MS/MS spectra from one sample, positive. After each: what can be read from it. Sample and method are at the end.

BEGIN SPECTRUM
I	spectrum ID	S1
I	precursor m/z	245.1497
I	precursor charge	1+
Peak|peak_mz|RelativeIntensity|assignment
1|69.070|12|C5H9+
2|70.065|6|C4H8N+
3|72.081|4|C4H10N+
4|84.081|5|C5H10N+
5|85.040|4|C3H5N2O+
6|86.097|36|C5H12N+
7|87.055|32|C3H7N2O+
8|98.024|11|C4H4NO2+
9|100.076|32|C5H10NO+
10|101.060|17|C5H9O2+
11|110.024|8|C5H4NO2+
12|118.086|19|C5H12NO2+
13|124.040|9|C6H6NO2+
14|132.102|14|C6H14NO2+
15|141.103|46|C7H13N2O+
16|142.032|4|
17|143.118|12|C7H15N2O+
18|155.118|7|C8H15N2O+ loss of C3H6O3
19|166.086|56|C9H12NO2+ loss of C2H9NO2
20|181.097|5|C9H13N2O2+ loss of C2H8O2
21|183.113|9|C9H15N2O2+ loss of C2H6O2
22|187.108|33|C8H15N2O3+ loss of C3H6O
23|200.140|19|
24|212.092|56|
25|213.096|4|
26|228.134|5|
27|229.118|27|C10H17N2O4+ loss of CH4
28|245.150|100|C11H21N2O4+ precursor
END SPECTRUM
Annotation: Composition C11H21N2O4+; not identified further. Class: Carboxylic acids and derivatives. Estimated probability 0.99. tR 0.5 min.

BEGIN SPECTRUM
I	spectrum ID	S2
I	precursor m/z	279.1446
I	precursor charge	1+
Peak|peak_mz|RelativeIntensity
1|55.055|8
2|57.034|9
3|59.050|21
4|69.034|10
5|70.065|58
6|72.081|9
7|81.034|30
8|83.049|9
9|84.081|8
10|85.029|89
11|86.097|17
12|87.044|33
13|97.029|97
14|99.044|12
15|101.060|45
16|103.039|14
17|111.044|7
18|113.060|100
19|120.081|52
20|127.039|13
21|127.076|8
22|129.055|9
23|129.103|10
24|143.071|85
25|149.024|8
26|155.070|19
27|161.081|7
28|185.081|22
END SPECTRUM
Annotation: By mass alone: 161.081 C7H13O4+, 143.071 C7H11O3+, 129.103 C6H13N2O+, 129.055 C6H9O3+, 127.076 C7H11O2+, 120.081 C8H10N+, 113.060 C6H9O2+, 103.039 C4H7O3+, 101.060 C5H9O2+, 99.044 C5H7O2+, 87.044 C4H7O2+, 86.097 C5H12N+, 85.029 C4H5O2+, 84.081 C5H10N+, 83.049 C5H7O+, 72.081 C4H10N+, 70.065 C4H8N+, 69.034 C4H5O+, 59.050 C3H7O+, 57.034 C3H5O+, 55.055 C4H7+. Often a marker: 120.081 (phenylalanine immonium), 86.097 (leucine or isoleucine immonium), 70.065 (proline immonium); isomers are possible. tR 0.5 min.

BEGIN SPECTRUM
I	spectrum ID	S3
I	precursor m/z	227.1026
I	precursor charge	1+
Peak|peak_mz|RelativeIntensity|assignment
1|70.065|100|C4H8N+
2|71.069|4|
3|72.081|10|C4H10N+
4|84.045|24|C4H6NO+
5|84.081|7|C5H10N+
6|86.097|17|C5H12N+
7|101.060|7|C5H9O2+
8|110.060|6|C6H8NO+
9|113.964|14|
10|116.071|13|C5H10NO2+
11|126.055|4|C6H8NO2+
12|136.076|7|C8H10NO+ loss of C2H5NO3
13|141.103|5|C7H13N2O+ loss of C3H2O3
14|164.070|5|C9H10NO2+ loss of CH5NO2
15|164.107|6|
16|167.082|7|C8H11N2O2+ loss of C2H4O2
17|181.097|41|C9H13N2O2+ loss of CH2O2
18|182.082|6|C9H12NO3+ loss of CH3NO
19|182.101|4|
20|183.113|5|C9H15N2O2+ loss of CO2
21|192.102|7|
22|204.980|4|
23|209.092|47|C10H13N2O3+ loss of H2O
24|209.129|9|
25|210.077|5|C10H12NO4+ loss of NH3
26|210.097|5|
27|210.113|19|
28|227.102|31|C10H15N2O4+ precursor
END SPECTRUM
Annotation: Likely Cyclo(Pro-Glu), O=C(O)CCC1NC(=O)C2CCCN2C1=O or a close isomer (C10H14N2O4, [M+H]+). Class: Carboxylic acids and derivatives. Estimated probability 0.73. tR 0.5 min.
Candidates for C10H14N2O4 [M+H]+, with the chance of each: 0.73 Cyclo(Pro-Glu), O=C(O)CCC1NC(=O)C2CCCN2C1=O | 0.27 something else

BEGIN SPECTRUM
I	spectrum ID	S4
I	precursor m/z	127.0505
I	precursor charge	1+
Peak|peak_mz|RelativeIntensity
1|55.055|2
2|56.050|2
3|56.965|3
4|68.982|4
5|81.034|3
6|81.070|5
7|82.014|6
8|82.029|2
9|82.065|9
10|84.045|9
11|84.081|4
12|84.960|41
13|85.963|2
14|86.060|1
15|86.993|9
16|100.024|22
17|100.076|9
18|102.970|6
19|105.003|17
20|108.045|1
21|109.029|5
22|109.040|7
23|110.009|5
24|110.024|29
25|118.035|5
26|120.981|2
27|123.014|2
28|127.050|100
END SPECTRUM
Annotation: Likely Thymine, Cc1cnc(O)nc1O (C5H6N2O2, [M+H]+). tR 0.5 min.

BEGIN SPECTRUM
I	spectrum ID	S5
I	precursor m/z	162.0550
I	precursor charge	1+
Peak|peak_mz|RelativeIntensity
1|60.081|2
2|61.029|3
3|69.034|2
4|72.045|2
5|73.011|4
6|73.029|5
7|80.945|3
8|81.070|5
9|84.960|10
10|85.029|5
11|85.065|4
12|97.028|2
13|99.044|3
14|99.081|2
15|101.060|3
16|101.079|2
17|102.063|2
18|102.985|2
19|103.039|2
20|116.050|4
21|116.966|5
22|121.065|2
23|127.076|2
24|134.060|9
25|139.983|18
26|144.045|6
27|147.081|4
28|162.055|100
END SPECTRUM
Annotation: Best ion formula, uncertain: C9H8NO2+. tR 0.5 min.

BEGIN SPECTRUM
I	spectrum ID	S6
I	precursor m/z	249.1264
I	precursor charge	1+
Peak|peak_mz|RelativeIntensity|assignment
1|55.055|6|C4H7+
2|70.065|5|C4H8N+
3|72.081|100|C4H10N+
4|73.084|5|
5|81.034|8|C5H5O+
6|84.044|6|C4H6NO+
7|84.081|3|
8|86.060|3|
9|86.097|6|C5H12N+
10|104.053|3|
11|109.029|3|
12|110.072|2|
13|126.055|11|C6H8NO2+
14|132.102|2|
15|133.032|7|C5H9O2S+
16|134.097|3|
17|138.055|4|C7H8NO2+
18|144.066|3|
19|149.071|2|
20|150.059|28|C5H12NO2S+ loss of C5H9NO
21|156.077|2|
22|160.076|5|
23|194.082|3|
24|204.087|3|
25|204.102|2|
26|222.044|8|
27|232.097|3|
28|249.124|19|
END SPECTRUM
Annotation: [M+H]+ of C10H20N2O3S; a weak lead is met-val, CSCCC(N)C(=O)NC(C(=O)O)C(C)C or something close to it. Class: Carboxylic acids and derivatives. This scan alone may not settle the call. Estimated probability 0.58. tR 0.5 min.
Candidates for C10H20N2O3S [M+H]+, with the chance of each: 0.58 met-val, CSCCC(N)C(=O)NC(C(=O)O)C(C)C | 0.42 something else

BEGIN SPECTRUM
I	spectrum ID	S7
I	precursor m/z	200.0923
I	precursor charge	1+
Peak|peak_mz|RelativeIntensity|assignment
1|70.065|2|
2|72.081|2|
3|84.045|5|C4H6NO+
4|86.097|6|C5H12N+
5|111.056|3|
6|121.065|3|
7|126.092|13|C7H12NO+ loss of C2H2O3
8|128.951|4|
9|130.050|5|C5H8NO3+ loss of C4H6O
10|131.975|4|
11|136.076|3|
12|138.092|3|
13|139.087|5|
14|140.071|3|
15|154.086|100|C8H12NO2+ loss of CH2O2
16|155.090|10|
17|156.066|2|
18|156.102|3|
19|181.097|7|
20|182.082|9|C9H12NO3+ loss of H2O
21|200.092|25|C9H14NO4+ precursor
END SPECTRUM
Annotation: Best ion formula, uncertain: C9H14NO4+. Estimated probability 0.89. tR 0.6 min.

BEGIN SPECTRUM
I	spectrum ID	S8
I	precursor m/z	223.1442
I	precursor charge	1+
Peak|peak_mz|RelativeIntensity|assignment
1|55.055|16|C4H7+
2|70.065|3|
3|83.049|7|C5H7O+
4|84.081|4|C5H10N+
5|86.060|4|
6|87.044|8|C4H7O2+
7|93.070|3|
8|101.060|36|C5H9O2+
9|107.049|8|C7H7O+
10|118.086|5|C5H12NO2+
11|120.081|100|C8H10N+
12|121.065|3|
13|121.084|11|
14|123.092|43|C7H11N2+
15|125.071|15|C6H9N2O+ loss of C6H10O
16|132.081|4|C9H10N+ loss of C3H9NO2
17|137.108|8|C8H13N2+ loss of C4H6O2
18|155.975|10|
19|156.983|4|
20|162.055|20|
21|177.957|5|
22|178.087|22|C10H12NO2+ loss of C2H7N
23|179.118|3|
24|200.973|9|
25|206.082|3|
26|206.092|3|
27|207.113|3|
28|223.144|97|C12H19N2O2+ precursor
END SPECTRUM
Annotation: Best ion formula, uncertain: C12H19N2O2+. Estimated probability 0.87. tR 0.6 min.

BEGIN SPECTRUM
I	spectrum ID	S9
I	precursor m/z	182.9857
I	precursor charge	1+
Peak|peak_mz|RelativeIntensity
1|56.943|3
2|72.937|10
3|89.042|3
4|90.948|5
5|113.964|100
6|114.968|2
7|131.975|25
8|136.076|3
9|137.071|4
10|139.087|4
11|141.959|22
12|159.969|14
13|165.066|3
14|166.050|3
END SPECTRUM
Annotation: Reads as inorganic or metal-containing ion. Estimated probability 0.80. tR 0.6 min.

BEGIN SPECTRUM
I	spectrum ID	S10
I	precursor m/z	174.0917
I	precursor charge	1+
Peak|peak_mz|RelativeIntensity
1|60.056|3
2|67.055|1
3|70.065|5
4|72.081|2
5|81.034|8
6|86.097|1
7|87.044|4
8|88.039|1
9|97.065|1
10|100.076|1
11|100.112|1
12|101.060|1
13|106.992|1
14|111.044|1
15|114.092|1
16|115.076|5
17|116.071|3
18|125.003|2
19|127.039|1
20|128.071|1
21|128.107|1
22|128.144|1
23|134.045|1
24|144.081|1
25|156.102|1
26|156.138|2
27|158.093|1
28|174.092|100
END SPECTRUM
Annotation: Composition C11H12NO+; not identified further. This scan alone may not settle the call. tR 0.6 min.

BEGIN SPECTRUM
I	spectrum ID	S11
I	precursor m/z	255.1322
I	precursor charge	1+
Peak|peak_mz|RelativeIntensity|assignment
1|70.065|13|C4H8N+
2|72.081|16|C4H10N+
3|81.034|7|C5H5O+
4|84.081|9|C5H10N+
5|85.028|5|C4H5O2+
6|86.097|9|C5H12N+
7|87.044|6|C4H7O2+
8|110.072|10|
9|118.086|7|C5H12NO2+
10|123.055|5|C6H7N2O+
11|126.055|9|C6H8NO2+
12|127.039|7|C6H7O3+
13|129.102|6|C6H13N2O+
14|137.060|7|C8H9O2+
15|138.055|5|C7H8NO2+
16|142.048|29|C4H9NNaO3+
17|192.066|7|
18|192.113|8|
19|210.077|6|
20|210.113|9|
21|211.106|22|C8H16N2NaO3+ loss of C2H4O
22|219.113|9|
23|232.924|5|
24|237.123|10|
25|237.160|7|
26|238.107|6|
27|238.119|7|
28|255.133|100|C10H20N2NaO4+ precursor
END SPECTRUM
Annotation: Ion C10H20N2NaO4+, likely [M+Na]+ of C10H20N2O4; structure open. Class: Carboxylic acids and derivatives. This scan alone may not settle the call. Estimated probability 0.83. tR 0.6 min.

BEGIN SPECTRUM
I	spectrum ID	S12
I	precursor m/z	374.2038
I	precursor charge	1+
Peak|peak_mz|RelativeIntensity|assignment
1|70.029|12|C3H4NO+
2|70.065|12|C4H8N+
3|84.044|24|C4H6NO+
4|86.097|50|C5H12N+
5|87.055|57|C3H7N2O+
6|98.024|11|C4H4NO2+
7|115.050|24|C4H7N2O2+
8|132.077|100|C4H10N3O2+
9|132.102|16|C6H14NO2+
10|181.061|13|C8H9N2O3+
11|184.072|9|C7H10N3O3+
12|209.056|24|
13|215.139|8|C10H19N2O3+
14|225.098|10|C9H13N4O3+
15|226.082|55|C9H12N3O4+
16|242.150|15|C11H20N3O3+
17|243.109|69|C9H15N4O4+
18|243.134|9|C11H19N2O4+
19|244.112|8|
20|277.118|15|C14H17N2O4+ loss of CH11N3O2
21|281.114|12|C13H17N2O5+ loss of C2H11N3O
22|293.160|8|C14H21N4O3+ loss of CH7NO3
23|294.145|21|C14H20N3O4+ loss of CH8N2O2
24|298.140|14|C13H20N3O5+ loss of C2H8N2O
25|339.167|17|C15H23N4O5+ loss of H2O + NH3
26|340.151|20|
27|356.193|12|C15H26N5O5+ loss of H2O
28|357.177|10|C15H25N4O6+ loss of NH3
END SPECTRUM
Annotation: [M+H]+ of C15H27N5O6; a weak lead is Asn-Gln-Ile, CCC(C)C(NC(=O)C(CCC(N)=O)NC(=O)C(N)CC(N)=O)C(=O)O or something close to it. Class: Polypeptides. Estimated probability 0.51. tR 0.6 min.
Candidates for C15H27N5O6 [M+H]+, with the chance of each: 0.20 Asn-Gln-Ile, CCC(C)C(NC(=O)C(CCC(N)=O)NC(=O)C(N)CC(N)=O)C(=O)O | 0.11 Asn-Gln-Leu, CC(C)CC(NC(=O)C(CCC(N)=O)NC(=O)C(N)CC(N)=O)C(=O)O | 0.69 something else

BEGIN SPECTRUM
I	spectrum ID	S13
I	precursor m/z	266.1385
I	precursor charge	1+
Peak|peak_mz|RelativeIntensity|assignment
1|55.055|12|C4H7+
2|59.050|3|C3H7O+
3|70.065|3|C4H8N+
4|72.081|3|C4H10N+
5|83.049|3|C5H7O+
6|84.045|2|
7|84.081|4|C5H10N+
8|86.097|5|C5H12N+
9|87.044|2|
10|90.055|2|C3H8NO2+
11|101.060|16|C5H9O2+
12|120.081|13|C8H10N+
13|122.072|2|
14|123.044|4|C7H7O2+
15|129.103|2|
16|130.086|2|
17|136.062|10|
18|155.043|3|
19|158.081|2|
20|165.055|3|C9H9O3+
21|166.086|49|C9H12NO2+
22|167.082|3|
23|167.090|4|
24|177.103|6|
25|181.098|2|
26|220.118|4|
27|250.107|2|
28|266.139|100|C14H20NO4+ precursor
END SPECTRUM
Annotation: Best ion formula, uncertain: C14H20NO4+. Estimated probability 0.59. tR 0.6 min.

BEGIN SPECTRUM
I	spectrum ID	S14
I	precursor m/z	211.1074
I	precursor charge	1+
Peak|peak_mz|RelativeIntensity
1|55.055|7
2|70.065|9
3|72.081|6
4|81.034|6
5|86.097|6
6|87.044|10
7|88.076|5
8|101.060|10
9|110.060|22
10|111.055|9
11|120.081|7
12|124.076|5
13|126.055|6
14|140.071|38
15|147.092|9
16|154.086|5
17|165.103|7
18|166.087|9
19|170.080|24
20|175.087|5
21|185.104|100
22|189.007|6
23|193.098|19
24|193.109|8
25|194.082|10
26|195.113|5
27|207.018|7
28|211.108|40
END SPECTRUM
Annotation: Composition C10H15N2O3+; not identified further. This scan alone may not settle the call. tR 0.6 min.

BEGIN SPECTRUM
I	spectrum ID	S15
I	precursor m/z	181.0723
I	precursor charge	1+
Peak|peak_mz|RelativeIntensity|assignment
1|67.029|1|C3H3N2+
2|69.045|1|C3H5N2+
3|72.937|1|
4|90.948|1|
5|96.056|1|C4H6N3+ loss of C3H3NO2
6|108.056|2|C5H6N3+ loss of C2H3NO2
7|110.071|2|C5H8N3+ loss of C2HNO2
8|111.969|1|
9|113.964|13|
10|122.059|1|
11|131.975|3|
12|135.067|2|C6H7N4+ loss of CH2O2
13|136.076|1|
14|137.083|5|C6H9N4+ loss of CO2
15|138.067|11|C6H8N3O+ loss of HNCO
16|139.070|1|
17|141.959|3|
18|159.969|2|
19|163.061|2|C7H7N4O+ loss of H2O
20|181.072|100|C7H9N4O2+ precursor
END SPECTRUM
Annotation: Composition C7H9N4O2+; not identified further. Class: Imidazopyrimidines. Estimated probability 0.99. tR 0.6 min.

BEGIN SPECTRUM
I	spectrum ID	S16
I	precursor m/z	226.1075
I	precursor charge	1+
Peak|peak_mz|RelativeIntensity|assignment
1|55.055|4|C4H7+
2|59.050|1|C3H7O+
3|70.065|4|C4H8N+
4|82.065|6|C5H8N+
5|83.049|2|C5H7O+
6|84.045|4|C4H6NO+
7|100.076|2|C5H10NO+
8|101.060|6|C5H9O2+
9|113.964|2|
10|116.071|7|C5H10NO2+
11|125.071|1|
12|126.055|18|C6H8NO2+
13|127.039|4|C6H7O3+ loss of C5H9NO
14|127.058|1|
15|133.032|2|
16|138.092|1|C8H12NO+ loss of C3H4O3
17|140.071|1|C7H10NO2+ loss of C4H6O2
18|152.071|1|C8H10NO2+ loss of C3H6O2
19|166.086|3|C9H12NO2+ loss of C2H4O2
20|180.066|3|C9H10NO3+ loss of C2H6O
21|181.097|2|
22|189.103|1|
23|207.113|8|
24|208.097|8|C11H14NO3+ loss of H2O
25|208.117|3|
26|209.092|2|
27|209.101|1|
28|226.107|100|C11H16NO4+ precursor
END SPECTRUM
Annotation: Ion C11H16NO4+, likely [M+H]+ of C11H15NO4; structure open. Estimated probability 0.76. tR 0.6 min.

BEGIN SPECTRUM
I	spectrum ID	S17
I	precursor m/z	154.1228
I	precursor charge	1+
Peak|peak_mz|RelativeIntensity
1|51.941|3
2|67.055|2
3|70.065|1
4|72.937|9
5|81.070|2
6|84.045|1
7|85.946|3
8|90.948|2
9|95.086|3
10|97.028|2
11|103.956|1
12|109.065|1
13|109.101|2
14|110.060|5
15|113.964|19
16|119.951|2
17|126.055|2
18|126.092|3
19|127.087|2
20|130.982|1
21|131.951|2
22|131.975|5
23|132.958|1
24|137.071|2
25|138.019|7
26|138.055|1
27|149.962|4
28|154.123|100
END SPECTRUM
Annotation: Best ion formula, uncertain: C9H16NO+. This scan alone may not settle the call. tR 0.7 min.

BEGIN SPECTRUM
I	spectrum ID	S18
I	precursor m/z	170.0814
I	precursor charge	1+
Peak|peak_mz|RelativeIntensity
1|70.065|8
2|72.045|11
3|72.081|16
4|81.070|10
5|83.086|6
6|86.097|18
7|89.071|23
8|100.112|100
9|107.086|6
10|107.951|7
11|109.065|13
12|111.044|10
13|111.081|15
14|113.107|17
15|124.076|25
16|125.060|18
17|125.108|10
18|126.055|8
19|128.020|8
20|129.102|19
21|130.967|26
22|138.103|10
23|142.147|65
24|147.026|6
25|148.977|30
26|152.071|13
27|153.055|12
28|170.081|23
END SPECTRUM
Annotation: Composition C8H12NO3+; not identified further. This scan alone may not settle the call. Some main peaks are unassigned, so the spectrum may be mixed. tR 0.7 min.

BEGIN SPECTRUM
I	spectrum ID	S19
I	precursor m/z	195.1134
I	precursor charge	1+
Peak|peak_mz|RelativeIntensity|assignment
1|55.055|6|C4H7+
2|70.065|4|C4H8N+
3|89.060|16|
4|94.065|4|C6H8N+
5|95.060|7|C5H7N2+
6|96.044|9|C5H6NO+ loss of C5H9NO
7|97.076|7|C5H9N2+ loss of C5H6O2
8|101.060|12|C5H9O2+ loss of C5H6N2
9|110.060|4|C6H8NO+ loss of C4H7NO
10|122.060|6|C7H8NO+ loss of C3H7NO
11|125.965|4|
12|126.972|4|
13|131.951|6|
14|133.029|11|
15|133.076|11|C8H9N2+ loss of C2H6O2
16|135.044|4|C8H7O2+ loss of C2H8N2
17|136.076|11|C8H10NO+ loss of C2H5NO
18|137.060|6|C8H9O2+ loss of C2H6N2
19|148.112|7|
20|149.060|5|C9H9O2+ loss of CH6N2
21|149.962|6|
22|150.055|61|C8H8NO2+ loss of C2H7N
23|168.066|7|
24|172.978|6|
25|177.102|6|C10H13N2O+ loss of H2O
26|178.087|8|C10H12NO2+ loss of NH3
27|179.071|4|
28|195.113|100|C10H15N2O2+ precursor
END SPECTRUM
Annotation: Best ion formula, uncertain: C10H15N2O2+. Estimated probability 0.78. tR 0.7 min.
